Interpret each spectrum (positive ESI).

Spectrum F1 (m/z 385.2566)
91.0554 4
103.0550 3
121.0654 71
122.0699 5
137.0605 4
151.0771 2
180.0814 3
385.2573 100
Low-mass fragments fit 137.0605 C8H9O2+, 121.0654 C8H9O+. No formula scored well. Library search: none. Retention time: 5.1 min.

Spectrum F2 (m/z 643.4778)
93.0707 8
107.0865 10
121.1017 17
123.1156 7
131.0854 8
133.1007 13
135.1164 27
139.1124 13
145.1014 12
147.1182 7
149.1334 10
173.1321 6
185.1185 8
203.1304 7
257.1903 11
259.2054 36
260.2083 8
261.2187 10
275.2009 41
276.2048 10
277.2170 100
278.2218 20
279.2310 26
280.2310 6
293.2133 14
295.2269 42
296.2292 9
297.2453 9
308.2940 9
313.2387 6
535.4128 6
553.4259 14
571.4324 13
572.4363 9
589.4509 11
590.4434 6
Ion formula probably C36H67O9+. Confidence 0.78. Retention time: 6.5 min.
Fragment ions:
  93.0707 C7H9+
  107.0865 C8H11+
  121.1017 C9H13+
  131.0854 C10H11+
  133.1007 C10H13+
  135.1164 C10H15+
  139.1124 C9H15O+
  145.1014 C11H13+
  149.1334 C11H17+
  173.1321 C13H17+
  185.1185 C10H17O3+
  257.1903 C18H25O+
  259.2054 C18H27O+
  275.2009 C18H27O2+
  277.2170 C18H29O2+
  295.2269 C18H31O3+
  313.2387 C18H33O4+
  553.4259 C36H57O4+

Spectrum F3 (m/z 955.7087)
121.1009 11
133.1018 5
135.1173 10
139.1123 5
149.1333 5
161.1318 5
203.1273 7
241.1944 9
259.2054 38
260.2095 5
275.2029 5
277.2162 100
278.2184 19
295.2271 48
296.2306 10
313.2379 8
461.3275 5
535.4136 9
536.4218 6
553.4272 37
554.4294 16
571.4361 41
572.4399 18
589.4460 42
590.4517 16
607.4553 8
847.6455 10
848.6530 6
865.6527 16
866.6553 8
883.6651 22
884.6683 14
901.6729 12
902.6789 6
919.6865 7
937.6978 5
Low-mass fragments fit 149.1333 C11H17+, 135.1173 C10H15+, 121.1009 C9H13+. No formula scored well. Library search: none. Retention time: 7.6 min.

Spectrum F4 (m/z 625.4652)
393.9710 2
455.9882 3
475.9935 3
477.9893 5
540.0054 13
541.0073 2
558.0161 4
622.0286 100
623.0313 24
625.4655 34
Ion formula probably C34H66NaO8+. This ion alone may not settle the call. Much of the strong signal is not assigned to this ion. Retention time: 7.1 min.

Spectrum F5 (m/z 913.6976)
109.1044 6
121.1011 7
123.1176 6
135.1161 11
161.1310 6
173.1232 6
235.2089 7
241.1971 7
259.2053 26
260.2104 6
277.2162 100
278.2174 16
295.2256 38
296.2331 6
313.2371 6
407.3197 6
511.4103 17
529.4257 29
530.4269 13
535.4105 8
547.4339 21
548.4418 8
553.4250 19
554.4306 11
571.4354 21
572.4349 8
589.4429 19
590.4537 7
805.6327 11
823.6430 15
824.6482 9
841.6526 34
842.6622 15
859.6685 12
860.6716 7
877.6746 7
Neutral losses: 3 H2O to 859.6685. Low-mass fragments fit 123.1176 C9H15+, 121.1011 C9H13+. No formula scored well. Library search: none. Retention time: 8.0 min.

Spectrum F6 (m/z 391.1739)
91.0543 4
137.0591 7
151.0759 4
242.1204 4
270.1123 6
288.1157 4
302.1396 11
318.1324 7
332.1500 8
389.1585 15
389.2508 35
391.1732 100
Low-mass fragments fit 151.0759 C9H11O2+, 91.0543 C7H7+. No formula scored well. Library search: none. Retention time: 4.7 min.

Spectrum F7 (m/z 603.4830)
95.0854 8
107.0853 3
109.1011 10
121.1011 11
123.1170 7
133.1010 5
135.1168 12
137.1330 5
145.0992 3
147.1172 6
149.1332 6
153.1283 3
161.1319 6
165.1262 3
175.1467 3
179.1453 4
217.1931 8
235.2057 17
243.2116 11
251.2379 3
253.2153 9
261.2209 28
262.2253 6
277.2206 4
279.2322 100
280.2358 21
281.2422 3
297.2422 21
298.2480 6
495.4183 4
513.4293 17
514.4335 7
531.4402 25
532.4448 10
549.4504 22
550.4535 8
Likely formula C34H66O8 ([M+H]+, ion C34H67O8+). Confidence 0.77. Retention time: 7.1 min.
Fragment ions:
  95.0854 C7H11+
  109.1011 C8H13+
  121.1011 C9H13+
  123.1170 C9H15+
  133.1010 C10H13+
  135.1168 C10H15+
  137.1330 C10H17+
  147.1172 C11H15+
  149.1332 C11H17+
  161.1319 C12H17+
  235.2057 C16H27O+
  243.2116 C18H27+
  261.2209 C18H29O+
  279.2322 C18H31O2+
  297.2422 C18H33O3+
  513.4293 C34H57O3+
  531.4402 C34H59O4+
  549.4504 C34H61O5+

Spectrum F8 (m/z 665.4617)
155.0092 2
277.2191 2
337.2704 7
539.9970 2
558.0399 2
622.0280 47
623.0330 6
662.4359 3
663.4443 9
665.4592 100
Ion formula probably C36H66NaO9+. This ion alone may not settle the call. Retention time: 6.6 min.

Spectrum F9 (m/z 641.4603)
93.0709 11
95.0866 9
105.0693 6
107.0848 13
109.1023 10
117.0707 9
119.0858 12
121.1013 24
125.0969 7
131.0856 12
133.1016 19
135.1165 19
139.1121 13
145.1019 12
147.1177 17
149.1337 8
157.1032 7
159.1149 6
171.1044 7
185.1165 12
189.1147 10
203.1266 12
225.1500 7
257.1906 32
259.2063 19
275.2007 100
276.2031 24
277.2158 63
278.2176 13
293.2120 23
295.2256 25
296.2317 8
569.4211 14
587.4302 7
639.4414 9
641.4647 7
Low-mass fragments fit 145.1019 C11H13+, 139.1121 C9H15O+, 135.1165 C10H15+, 133.1016 C10H13+, 131.0856 C10H11+, 121.1013 C9H13+, 119.0858 C9H11+. No formula scored well. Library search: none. Retention time: 6.4 min.

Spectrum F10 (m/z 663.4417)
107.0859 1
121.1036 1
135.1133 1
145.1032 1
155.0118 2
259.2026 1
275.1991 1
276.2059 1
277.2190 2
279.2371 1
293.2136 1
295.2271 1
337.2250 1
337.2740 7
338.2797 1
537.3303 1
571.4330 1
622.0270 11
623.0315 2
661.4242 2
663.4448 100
Low-mass fragments fit 135.1133 C5H15N2O2+, 107.0859 C8H11+. No formula scored well. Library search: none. Retention time: 6.5 min.

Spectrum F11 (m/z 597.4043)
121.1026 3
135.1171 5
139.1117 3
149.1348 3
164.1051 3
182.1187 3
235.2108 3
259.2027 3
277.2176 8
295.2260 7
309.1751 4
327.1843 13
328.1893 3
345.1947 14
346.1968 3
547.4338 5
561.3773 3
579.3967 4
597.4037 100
Low-mass fragments fit 139.1117 C9H15O+, 135.1171 C10H15+. No formula scored well. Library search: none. Retention time: 7.4 min.

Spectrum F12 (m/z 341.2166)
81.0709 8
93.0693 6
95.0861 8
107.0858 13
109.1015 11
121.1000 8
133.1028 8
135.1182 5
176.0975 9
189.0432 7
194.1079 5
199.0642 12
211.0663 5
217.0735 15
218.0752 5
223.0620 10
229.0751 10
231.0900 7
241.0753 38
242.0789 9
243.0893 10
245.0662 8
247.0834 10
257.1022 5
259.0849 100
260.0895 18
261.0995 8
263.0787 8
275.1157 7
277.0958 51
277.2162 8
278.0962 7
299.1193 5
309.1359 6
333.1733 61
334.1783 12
Ion formula probably C15H33O8+. The call may need more than this one scan. Much of the strong signal is not assigned to this ion. Retention time: 6.6 min.

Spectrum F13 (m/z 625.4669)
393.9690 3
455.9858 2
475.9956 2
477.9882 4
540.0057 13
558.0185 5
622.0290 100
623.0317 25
Ion formula probably C36H65O8+. This ion alone may not settle the call. Much of the strong signal is not assigned to this ion. Retention time: 6.3 min.

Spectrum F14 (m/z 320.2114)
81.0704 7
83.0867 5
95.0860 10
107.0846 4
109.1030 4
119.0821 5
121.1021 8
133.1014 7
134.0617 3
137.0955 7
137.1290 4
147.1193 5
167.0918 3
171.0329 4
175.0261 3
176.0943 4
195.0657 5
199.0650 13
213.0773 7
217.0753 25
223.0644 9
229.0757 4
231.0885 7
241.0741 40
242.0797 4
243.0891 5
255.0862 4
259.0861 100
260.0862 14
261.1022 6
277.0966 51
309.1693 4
Low-mass fragments fit 133.1014 C10H13+, 119.0821 C4H11N2O2+, 95.0860 C7H11+, 81.0704 C6H9+. No formula scored well. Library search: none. Retention time: 7.0 min.

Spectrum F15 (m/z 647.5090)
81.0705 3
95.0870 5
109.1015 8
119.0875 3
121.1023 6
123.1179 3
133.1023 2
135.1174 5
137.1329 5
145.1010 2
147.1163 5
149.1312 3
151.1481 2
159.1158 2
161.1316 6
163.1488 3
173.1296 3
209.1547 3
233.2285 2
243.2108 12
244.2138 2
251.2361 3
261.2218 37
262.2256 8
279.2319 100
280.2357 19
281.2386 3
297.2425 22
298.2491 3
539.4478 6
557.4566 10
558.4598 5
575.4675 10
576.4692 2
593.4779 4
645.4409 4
Ion formula probably C36H71O9+. Confidence 0.57. Retention time: 6.9 min.
Fragment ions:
  109.1015 C8H13+
  121.1023 C9H13+
  135.1174 C10H15+
  137.1329 C10H17+
  147.1163 C11H15+
  243.2108 C18H27+
  261.2218 C18H29O+
  279.2319 C18H31O2+
  297.2425 C18H33O3+
  557.4566 C36H61O4+
  575.4675 C36H63O5+
  593.4779 C36H65O6+

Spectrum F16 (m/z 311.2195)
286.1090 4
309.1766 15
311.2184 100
The ion is C16H32NaO4+. This ion alone may not settle the call. Retention time: 5.3 min.

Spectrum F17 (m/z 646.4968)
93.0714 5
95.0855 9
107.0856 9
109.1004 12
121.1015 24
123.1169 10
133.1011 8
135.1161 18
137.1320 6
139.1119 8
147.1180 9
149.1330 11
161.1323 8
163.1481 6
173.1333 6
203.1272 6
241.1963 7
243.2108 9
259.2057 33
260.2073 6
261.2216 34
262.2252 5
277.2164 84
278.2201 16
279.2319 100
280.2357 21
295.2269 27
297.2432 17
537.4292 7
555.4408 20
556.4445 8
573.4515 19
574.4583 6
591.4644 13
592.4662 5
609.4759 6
Low-mass fragments fit 173.1333 C13H17+, 163.1481 C12H19+, 161.1323 C12H17+, 149.1330 C11H17+, 139.1119 C9H15O+, 133.1011 C10H13+, 123.1169 C9H15+, 121.1015 C9H13+, 107.0856 C8H11+, 95.0855 C7H11+. No formula scored well. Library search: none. Retention time: 6.7 min.

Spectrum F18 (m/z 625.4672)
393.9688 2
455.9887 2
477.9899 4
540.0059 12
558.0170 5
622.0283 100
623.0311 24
Ion formula probably C36H65O8+. This ion alone may not settle the call. Much of the strong signal is not assigned to this ion. Retention time: 7.7 min.

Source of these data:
Source given for the study: food metagenome
Instrument: maXis
Material: food
Method: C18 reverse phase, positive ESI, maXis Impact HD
Extract: ethanol-water
Dataset: GFOP - Food - Plate1-26;28
Accession: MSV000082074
